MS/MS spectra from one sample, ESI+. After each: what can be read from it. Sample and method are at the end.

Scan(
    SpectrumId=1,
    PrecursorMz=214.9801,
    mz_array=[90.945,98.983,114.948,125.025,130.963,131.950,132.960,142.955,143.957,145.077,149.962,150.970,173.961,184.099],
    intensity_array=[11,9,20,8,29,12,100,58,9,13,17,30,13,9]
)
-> Likely inorganic or metal-containing ion. Retention 148 s.

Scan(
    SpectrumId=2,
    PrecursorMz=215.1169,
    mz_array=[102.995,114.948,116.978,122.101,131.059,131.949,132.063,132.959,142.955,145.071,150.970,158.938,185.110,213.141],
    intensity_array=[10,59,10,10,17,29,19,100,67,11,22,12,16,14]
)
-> Ion formula probably C13H15N2O+. This ion alone may not settle the call. Some main peaks are unassigned, so the spectrum may be mixed. Retention 162 s.

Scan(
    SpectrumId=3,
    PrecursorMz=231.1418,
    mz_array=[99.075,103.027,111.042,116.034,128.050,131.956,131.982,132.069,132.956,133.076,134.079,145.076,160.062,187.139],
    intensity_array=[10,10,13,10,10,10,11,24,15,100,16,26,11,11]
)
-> Unknown. Retention 194 s.

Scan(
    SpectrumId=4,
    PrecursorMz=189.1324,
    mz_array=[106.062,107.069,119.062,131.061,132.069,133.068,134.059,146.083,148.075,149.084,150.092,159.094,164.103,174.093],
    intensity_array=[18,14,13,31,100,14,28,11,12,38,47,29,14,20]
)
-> Unassigned. Retention 204 s.

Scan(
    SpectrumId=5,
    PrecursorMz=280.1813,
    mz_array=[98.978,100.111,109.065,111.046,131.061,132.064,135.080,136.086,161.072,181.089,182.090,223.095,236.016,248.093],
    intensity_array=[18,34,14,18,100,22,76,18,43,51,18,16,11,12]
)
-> Low-mass fragments fit 100.111 C6H14N+. Ranked ion formulas (unconfirmed): C18H22N3+, score 0.18. Retention 223 s.

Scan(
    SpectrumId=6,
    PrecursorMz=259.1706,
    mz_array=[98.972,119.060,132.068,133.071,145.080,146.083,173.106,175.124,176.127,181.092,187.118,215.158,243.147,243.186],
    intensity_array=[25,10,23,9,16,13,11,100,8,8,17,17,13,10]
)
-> No annotation. Retention 225 s.

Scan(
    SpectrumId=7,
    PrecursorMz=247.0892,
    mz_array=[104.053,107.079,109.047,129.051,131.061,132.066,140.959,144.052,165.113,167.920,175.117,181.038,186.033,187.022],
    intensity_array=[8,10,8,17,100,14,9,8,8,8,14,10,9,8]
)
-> Not annotated. Retention 231 s.

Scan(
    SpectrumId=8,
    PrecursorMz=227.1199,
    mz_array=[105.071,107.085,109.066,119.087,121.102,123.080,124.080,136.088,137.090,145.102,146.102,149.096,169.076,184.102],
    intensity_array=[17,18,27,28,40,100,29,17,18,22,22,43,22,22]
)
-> Low-mass fragments fit 121.102 C9H13+. Ranked ion formulas (unconfirmed): C11H19N2OS+, score 0.25. Retention 245 s.

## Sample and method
Mass spectrometer: impact
Preparation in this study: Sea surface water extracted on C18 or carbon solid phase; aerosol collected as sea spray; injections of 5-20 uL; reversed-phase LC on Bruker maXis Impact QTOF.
Extract: aerosol headspace collection
Material: sea spray aerosol
Method: injection 10 uL
Data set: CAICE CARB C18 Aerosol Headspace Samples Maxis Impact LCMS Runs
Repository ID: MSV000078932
